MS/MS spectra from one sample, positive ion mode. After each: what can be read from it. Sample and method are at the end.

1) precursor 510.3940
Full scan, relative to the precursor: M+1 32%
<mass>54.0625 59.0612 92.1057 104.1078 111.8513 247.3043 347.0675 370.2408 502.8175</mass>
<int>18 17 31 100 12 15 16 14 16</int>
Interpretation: Ion formula C26H57NO6P+; adduct and structure open. A better scan would help confirm this. Some main peaks are unassigned, so the spectrum may be mixed. RT = 1.9 min Energy setting: 30.

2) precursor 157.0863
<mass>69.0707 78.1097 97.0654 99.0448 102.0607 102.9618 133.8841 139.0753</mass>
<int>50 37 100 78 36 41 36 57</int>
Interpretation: Losses from the precursor: H2O to 139.0753, C2H4O2 to 97.0654. Ion formula probably C8H13O3+. The spectrum may be mixed. RT = 1.7 min Energy setting: 30.
Chance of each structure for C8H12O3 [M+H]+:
4,5-dimethyloxepane-2,7-dione, CC1CC(=O)OC(=O)CC1C: 0.14
6-ethyl-5-methyloxane-2,4-dione, CCC1OC(=O)CC(=O)C1C: 0.05
3-methyl-5-(2-oxopropyl)oxolan-2-one, CC(=O)CC1CC(C)C(=O)O1: 0.04
3-acetyl-5-ethyloxolan-2-one, CCC1CC(C(C)=O)C(=O)O1: 0.03
none of these: 0.74

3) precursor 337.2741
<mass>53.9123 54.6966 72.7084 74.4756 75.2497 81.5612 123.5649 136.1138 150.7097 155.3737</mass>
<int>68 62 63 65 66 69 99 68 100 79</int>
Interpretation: Ion formula probably C21H37O3+. Another ion of the same compound would help confirm this. Some main peaks are unassigned, so the spectrum may be mixed. The spectrum may be mixed. RT = 1.8 min Energy setting: 30.

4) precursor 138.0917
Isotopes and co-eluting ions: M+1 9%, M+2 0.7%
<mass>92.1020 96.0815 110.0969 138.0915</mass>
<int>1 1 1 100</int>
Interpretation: Losses from the precursor: CO to 110.0969, C2H2O to 96.0815. Ion formula C8H12NO+; adduct and structure open. A better scan would help confirm this. RT = 1.8 min Energy setting: 30.

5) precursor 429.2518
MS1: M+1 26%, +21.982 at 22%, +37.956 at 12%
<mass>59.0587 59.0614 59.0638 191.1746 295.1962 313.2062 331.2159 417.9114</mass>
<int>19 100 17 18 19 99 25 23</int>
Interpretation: Small ions: 59.0614 C2H7N2+. Ranked ion formulas (unconfirmed): C21H38N2O5P+ (63% of fragment height). RT = 1.9 min Energy setting: 30.

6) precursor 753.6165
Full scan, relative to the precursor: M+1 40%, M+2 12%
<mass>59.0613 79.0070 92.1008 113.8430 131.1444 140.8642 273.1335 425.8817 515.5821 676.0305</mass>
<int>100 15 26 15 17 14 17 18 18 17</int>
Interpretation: Small ions: 131.1444 C8H19O+, 59.0613 C2H7N2+. RT = 2.0 min Energy setting: 30.

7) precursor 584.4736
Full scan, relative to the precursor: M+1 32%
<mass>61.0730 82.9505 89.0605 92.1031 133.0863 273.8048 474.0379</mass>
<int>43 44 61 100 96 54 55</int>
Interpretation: Assigned ions: 133.0863 C6H13O3+, 89.0605 C4H9O2+. C30H66NO9+; most likely C30H62O9 as [M+NH4]+. No structure assigned. Some main peaks are unassigned, so the spectrum may be mixed. RT = 1.8 min Energy setting: 30.

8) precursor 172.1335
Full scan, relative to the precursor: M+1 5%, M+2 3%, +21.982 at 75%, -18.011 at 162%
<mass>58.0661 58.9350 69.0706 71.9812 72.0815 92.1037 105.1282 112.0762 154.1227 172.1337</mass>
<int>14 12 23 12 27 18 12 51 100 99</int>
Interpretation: Losses from the precursor: H2O to 154.1227. C9H18NO2+; most likely C9H17NO2 as [M+H]+. No structure assigned. A better scan would help confirm this. RT = 1.8 min Energy setting: 30.

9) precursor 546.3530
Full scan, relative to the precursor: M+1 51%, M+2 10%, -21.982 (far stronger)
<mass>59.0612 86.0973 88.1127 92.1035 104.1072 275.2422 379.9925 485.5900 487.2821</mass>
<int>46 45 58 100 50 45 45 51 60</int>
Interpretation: Losses from the precursor: C3H9N to 487.2821. Peaks explained: 487.2821 C23H45NaO7P+, 88.1127 C5H14N+. Ion formula C26H54NNaO7P+; adduct and structure open. Some main peaks are unassigned, so the spectrum may be mixed. RT = 1.8 min Energy setting: 30.

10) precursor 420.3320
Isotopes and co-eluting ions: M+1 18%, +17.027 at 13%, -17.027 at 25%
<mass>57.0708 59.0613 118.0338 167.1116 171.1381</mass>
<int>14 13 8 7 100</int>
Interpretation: Small ions: 59.0613 C2H7N2+, 57.0708 C4H9+. RT = 2.1 min Energy setting: 30.

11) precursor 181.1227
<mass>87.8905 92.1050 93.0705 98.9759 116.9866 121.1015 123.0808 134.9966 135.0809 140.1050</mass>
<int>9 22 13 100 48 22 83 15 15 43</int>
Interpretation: Ion formula C11H17O2+; adduct and structure open. A better scan would help confirm this. Some main peaks are unassigned, so the spectrum may be mixed. The spectrum may be mixed. RT = 1.8 min Energy setting: 30.

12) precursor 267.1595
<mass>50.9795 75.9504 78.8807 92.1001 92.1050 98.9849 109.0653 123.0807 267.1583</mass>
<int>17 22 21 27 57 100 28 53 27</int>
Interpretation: Ion formula C15H23O4+; adduct and structure open. A better scan would help confirm this. Some main peaks are unassigned, so the spectrum may be mixed. The spectrum may be mixed. RT = 2.0 min Energy setting: 30.

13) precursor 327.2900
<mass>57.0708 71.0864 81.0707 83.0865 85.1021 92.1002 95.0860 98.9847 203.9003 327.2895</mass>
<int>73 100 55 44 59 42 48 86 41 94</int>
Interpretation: Fragment formulas: 95.0860 C7H11+, 85.1021 C6H13+, 83.0865 C6H11+, 81.0707 C6H9+, 71.0864 C5H11+, 57.0708 C4H9+. Ion formula probably C20H39O3+. The spectrum may be mixed. RT = 2.1 min Energy setting: 30.

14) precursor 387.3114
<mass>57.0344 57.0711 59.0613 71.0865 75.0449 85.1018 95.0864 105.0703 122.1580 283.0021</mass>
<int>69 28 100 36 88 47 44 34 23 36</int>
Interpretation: Small ions: 105.0703 C8H9+, 95.0864 C7H11+, 85.1018 C6H13+, 75.0449 C3H7O2+, 71.0865 C5H11+, 59.0613 C2H7N2+, 57.0344 C3H5O+. The spectrum may be mixed. RT = 1.8 min Energy setting: 30.

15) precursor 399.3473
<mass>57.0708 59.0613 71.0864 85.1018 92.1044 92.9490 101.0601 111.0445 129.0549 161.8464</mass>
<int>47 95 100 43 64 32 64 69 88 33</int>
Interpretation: Main product ions: 129.0549 C6H9O3+, 71.0864 C5H11+. C24H47O4+; most likely C24H46O4 as [M+H]+. No structure assigned. The spectrum may be mixed. RT = 2.1 min Energy setting: 30.
Chance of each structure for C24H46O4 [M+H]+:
bis(7-methyloctyl) hexanedioate, CC(C)CCCCCCOC(=O)CCCCC(=O)OCCCCCCC(C)C: 0.16
dinonyl hexanedioate, CCCCCCCCCOC(=O)CCCCC(=O)OCCCCCCCCC: 0.03
none of these: 0.81

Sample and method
Source: Homo sapiens
Instrument: Thermo Q Exactive Orbitrap
Sample: strain: A375; extract: methanol; material: melanoma cells; method: positive ion mode, C18 reversed phase; chromatography: Reversed phase; Phenomenex Kinetex C18 (30 x 2.1mm,1.7 um)
Dataset: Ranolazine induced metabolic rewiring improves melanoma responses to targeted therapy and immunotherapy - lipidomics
